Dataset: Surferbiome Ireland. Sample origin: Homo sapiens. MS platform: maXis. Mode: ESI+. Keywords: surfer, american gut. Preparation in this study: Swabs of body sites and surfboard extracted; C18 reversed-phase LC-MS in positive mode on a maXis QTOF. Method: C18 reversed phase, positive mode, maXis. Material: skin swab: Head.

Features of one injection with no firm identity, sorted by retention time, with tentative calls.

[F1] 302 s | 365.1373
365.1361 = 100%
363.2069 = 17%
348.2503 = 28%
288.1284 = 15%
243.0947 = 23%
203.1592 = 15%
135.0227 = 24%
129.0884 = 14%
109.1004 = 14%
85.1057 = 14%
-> The ion is C20H22NaO5+. This ion alone may not settle the call. Some main peaks are unassigned, so the spectrum may be mixed.

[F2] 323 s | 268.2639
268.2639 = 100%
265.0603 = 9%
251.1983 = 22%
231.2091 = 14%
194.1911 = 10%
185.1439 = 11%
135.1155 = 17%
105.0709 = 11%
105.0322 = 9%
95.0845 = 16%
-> Best ion formula, uncertain: C17H34NO+.

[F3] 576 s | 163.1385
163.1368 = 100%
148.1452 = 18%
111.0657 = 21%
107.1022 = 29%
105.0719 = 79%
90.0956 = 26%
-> Formula: undetermined. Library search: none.
